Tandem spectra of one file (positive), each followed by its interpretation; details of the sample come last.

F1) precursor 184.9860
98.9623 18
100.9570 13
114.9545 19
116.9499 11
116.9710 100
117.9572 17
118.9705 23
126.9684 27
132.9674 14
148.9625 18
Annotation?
Likely inorganic or metal-containing ion. RT = 13.5 min

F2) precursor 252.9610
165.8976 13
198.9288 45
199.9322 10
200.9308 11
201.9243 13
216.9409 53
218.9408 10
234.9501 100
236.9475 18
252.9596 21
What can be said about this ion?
Likely inorganic or metal-containing ion. This scan alone may not settle the call. RT = 1.1 min

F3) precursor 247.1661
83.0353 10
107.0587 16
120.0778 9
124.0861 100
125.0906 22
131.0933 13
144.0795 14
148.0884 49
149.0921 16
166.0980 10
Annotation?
Best ion formula, uncertain: C12H19N6+. RT = 9.6 min.
Peak formulas, by exact mass: 107.0587 C6H7N2+; 124.0861 C6H10N3+

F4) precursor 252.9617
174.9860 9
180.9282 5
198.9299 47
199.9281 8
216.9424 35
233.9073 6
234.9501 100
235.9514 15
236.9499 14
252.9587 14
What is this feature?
Likely inorganic or metal-containing ion. RT = 1.0 min

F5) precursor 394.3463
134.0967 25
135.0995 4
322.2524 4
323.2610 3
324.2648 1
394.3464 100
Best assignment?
[M+H]+ of C28H43N, probably DODPA, CC(C)(C)CC(C)(C)c1ccc(Nc2ccc(C(C)(C)CC(C)(C)C)cc2)cc1. Likely class: Benzene and substituted derivatives. RT = 10.2 min.
Peak formulas, by exact mass: 134.0967 C9H12N+; 322.2524 C23H32N+ (*C(C)(C)c1ccc(Nc2ccc(C(C)(C)CC(C)(C)C)cc2)cc1); 394.3464 C28H44N+ precursor
Chance of each structure for C28H43N [M+H]+: DODPA, CC(C)(C)CC(C)(C)c1ccc(Nc2ccc(C(C)(C)CC(C)(C)C)cc2)cc1, p=0.71; CCCCCC(C)(C)c1ccc(Nc2ccc(C(C)(C)CCCCC)cc2)cc1, p=0.12; CCC(C)(C)C(C)(C)c1ccc(Nc2ccc(C(C)(C)C(C)(C)CC)cc2)cc1, p=0.04; none of these, p=0.13

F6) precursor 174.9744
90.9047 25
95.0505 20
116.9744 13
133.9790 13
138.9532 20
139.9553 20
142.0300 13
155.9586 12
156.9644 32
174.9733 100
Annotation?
Precursor loses H2O to 156.9644, 2 H2O to 138.9532. RT = 1.3 min

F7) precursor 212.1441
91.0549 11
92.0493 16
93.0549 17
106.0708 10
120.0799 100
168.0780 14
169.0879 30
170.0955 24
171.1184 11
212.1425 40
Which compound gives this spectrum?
Ion C15H18N+, likely [M+H]+ of C15H17N; structure open. RT = 7.2 min.
Peak formulas, by exact mass: 91.0549 C7H7+; 92.0493 C6H6N+; 120.0799 C8H10N+ (loss of C7H8); 170.0955 C12H12N+ (loss of C3H6); 212.1425 C15H18N+ precursor
Chance of each structure: N-phenyl-4-propan-2-ylaniline, CC(C)c1ccc(Nc2ccccc2)cc1 as [M+H]+, p=0.22; benzyl-dimethyl-phenylazanium, C[N+](C)(Cc1ccccc1)c1ccccc1 as [M]+, p=0.05; none of these, p=0.73

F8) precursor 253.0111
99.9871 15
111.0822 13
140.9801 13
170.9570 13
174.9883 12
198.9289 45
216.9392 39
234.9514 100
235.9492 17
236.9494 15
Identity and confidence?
Not annotated. RT = 2.8 min

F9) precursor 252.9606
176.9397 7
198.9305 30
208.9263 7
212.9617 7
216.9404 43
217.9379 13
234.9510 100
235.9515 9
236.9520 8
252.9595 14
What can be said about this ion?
Likely inorganic or metal-containing ion. This scan alone may not settle the call. RT = 1.4 min

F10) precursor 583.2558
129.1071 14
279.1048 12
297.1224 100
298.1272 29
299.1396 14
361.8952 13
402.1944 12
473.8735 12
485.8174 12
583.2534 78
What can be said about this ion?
Best ion formula, uncertain: C33H35N4O6+. RT = 5.2 min

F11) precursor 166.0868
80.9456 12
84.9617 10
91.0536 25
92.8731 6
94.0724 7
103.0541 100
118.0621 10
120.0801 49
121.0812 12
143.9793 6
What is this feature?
Precursor loses CH2O2 to 120.0801. Ranked ion formulas (unconfirmed): C9H12NO2+ (33% of fragment height). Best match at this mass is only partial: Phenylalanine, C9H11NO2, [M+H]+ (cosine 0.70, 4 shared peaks). RT = 0.6 min

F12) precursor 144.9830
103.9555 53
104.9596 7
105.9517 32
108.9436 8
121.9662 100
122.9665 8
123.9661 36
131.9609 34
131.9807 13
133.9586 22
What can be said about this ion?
Likely inorganic or metal-containing ion. RT = 12.1 min

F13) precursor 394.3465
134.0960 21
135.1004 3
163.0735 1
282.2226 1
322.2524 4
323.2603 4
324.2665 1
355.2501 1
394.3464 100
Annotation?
[M+H]+ of C28H43N, probably DODPA, CC(C)(C)CC(C)(C)c1ccc(Nc2ccc(C(C)(C)CC(C)(C)C)cc2)cc1. Likely class: Benzene and substituted derivatives. RT = 10.1 min.
Peak formulas, by exact mass: 134.0960 C9H12N+; 282.2226 C20H28N+ (*c1ccc(Nc2ccc(C(C)(C)CC(C)(C)C)cc2)cc1); 322.2524 C23H32N+ (*C(C)(C)c1ccc(Nc2ccc(C(C)(C)CC(C)(C)C)cc2)cc1); 394.3464 C28H44N+ precursor
Chance of each structure for C28H43N [M+H]+: DODPA, CC(C)(C)CC(C)(C)c1ccc(Nc2ccc(C(C)(C)CC(C)(C)C)cc2)cc1, p=0.70; CCCCCC(C)(C)c1ccc(Nc2ccc(C(C)(C)CCCCC)cc2)cc1, p=0.12; CCC(C)(C)C(C)(C)c1ccc(Nc2ccc(C(C)(C)C(C)(C)CC)cc2)cc1, p=0.04; none of these, p=0.14

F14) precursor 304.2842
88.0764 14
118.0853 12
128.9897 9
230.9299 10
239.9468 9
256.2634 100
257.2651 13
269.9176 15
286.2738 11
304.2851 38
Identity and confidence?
Best ion formula, uncertain: C17H38NO3+. RT = 5.6 min.
Peak formulas, by exact mass: 88.0764 C4H10NO+; 118.0853 C5H12NO2+; 256.2634 C16H34NO+ (loss of CH4O2); 286.2738 C17H36NO2+ (loss of H2O); 304.2851 C17H38NO3+ precursor

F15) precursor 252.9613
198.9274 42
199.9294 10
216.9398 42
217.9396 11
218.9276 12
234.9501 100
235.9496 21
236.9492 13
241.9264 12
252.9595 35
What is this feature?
Likely inorganic or metal-containing ion. This scan alone may not settle the call. RT = 0.9 min

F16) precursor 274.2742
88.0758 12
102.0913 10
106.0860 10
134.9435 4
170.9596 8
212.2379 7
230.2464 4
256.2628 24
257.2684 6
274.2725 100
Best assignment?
Ion formula C16H36NO2+; adduct and structure open. RT = 5.3 min

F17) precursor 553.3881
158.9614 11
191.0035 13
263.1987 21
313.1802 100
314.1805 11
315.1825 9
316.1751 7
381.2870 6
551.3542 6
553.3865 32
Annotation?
Best ion formula, uncertain: C30H58NaO5S+. This scan alone may not settle the call. RT = 10.4 min.
Chance of each structure for C30H58O5S [M+Na]+: Didodecyl 3,3'-sulphinylbispropionate, CCCCCCCCCCCCOC(=O)CC[S+]([O-])CCC(=O)OCCCCCCCCCCCC, p=0.24; none of these, p=0.76

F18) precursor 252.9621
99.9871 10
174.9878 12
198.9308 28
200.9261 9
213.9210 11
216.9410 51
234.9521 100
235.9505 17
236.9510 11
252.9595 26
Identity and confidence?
Likely inorganic or metal-containing ion. RT = 0.9 min

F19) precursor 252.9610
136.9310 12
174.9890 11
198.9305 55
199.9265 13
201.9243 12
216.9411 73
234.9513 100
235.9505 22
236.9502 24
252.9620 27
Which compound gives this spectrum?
Likely inorganic or metal-containing ion. RT = 2.0 min

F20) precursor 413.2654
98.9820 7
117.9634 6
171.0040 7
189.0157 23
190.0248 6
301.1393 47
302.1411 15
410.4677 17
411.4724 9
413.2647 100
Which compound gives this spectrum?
[M+Na]+ of C24H38O4; a weak lead is Dioctyl Phthalate, CCCCCCCCOC(=O)c1ccccc1C(=O)OCCCCCCCC or something close to it. RT = 9.5 min

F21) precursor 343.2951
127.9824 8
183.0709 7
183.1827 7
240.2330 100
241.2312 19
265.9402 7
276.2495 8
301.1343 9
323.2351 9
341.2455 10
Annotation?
Best ion formula, uncertain: C19H39N2O3+. RT = 5.2 min.
Peak formulas, by exact mass: 240.2330 C15H30NO+

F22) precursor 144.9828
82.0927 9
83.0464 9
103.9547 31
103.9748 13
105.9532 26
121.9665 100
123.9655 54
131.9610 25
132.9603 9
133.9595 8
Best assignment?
Likely inorganic or metal-containing ion. RT = 11.6 min

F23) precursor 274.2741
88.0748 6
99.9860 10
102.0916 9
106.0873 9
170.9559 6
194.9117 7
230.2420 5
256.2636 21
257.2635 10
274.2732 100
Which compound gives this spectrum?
Best ion formula, uncertain: C16H36NO2+. RT = 5.2 min

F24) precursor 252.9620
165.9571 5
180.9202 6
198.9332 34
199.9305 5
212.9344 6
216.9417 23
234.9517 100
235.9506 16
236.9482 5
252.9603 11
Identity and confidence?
Likely inorganic or metal-containing ion. This scan alone may not settle the call. RT = 1.5 min

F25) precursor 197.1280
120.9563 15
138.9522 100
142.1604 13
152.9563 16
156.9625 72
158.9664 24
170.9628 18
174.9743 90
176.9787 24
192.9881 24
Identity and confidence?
Unknown. RT = 3.2 min

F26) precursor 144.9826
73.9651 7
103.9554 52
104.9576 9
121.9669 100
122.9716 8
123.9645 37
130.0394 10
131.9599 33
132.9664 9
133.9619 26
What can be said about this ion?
Likely inorganic or metal-containing ion. RT = 10.5 min

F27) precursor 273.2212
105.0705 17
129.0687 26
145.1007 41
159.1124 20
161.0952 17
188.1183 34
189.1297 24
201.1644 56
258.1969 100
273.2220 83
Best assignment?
Best ion formula, uncertain: C19H29O+. RT = 8.2 min.
Peak formulas, by exact mass: 105.0705 C8H9+; 129.0687 C10H9+; 145.1007 C11H13+; 161.0952 C11H13O+; 201.1644 C15H21+ (loss of C4H8O); 273.2220 C19H29O+ precursor

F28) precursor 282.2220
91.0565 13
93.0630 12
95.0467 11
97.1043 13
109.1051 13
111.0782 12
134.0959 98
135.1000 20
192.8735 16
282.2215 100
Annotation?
Best ion formula, uncertain: C20H28N+. RT = 8.5 min

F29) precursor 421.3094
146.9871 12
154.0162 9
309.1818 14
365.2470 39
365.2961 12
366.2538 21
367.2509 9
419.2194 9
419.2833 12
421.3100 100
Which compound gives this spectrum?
Precursor loses C4H8 to 365.2470. RT = 10.3 min

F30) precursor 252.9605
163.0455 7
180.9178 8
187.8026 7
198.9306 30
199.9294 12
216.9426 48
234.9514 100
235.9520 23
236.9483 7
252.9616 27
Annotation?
Likely inorganic or metal-containing ion. This scan alone may not settle the call. RT = 1.5 min

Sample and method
Organism: Homo sapiens
Mass spectrometer: maXis
Preparation in this study: Breast milk extracted with different solvents; C18 reversed-phase UHPLC, Bruker maXis Impact, positive mode LC-MS/MS.
Material: breast milk
Dilution factor: 10
Method: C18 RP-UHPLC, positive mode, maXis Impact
Data set: Breast Milk metabolomics - Solvent Screen
Accession: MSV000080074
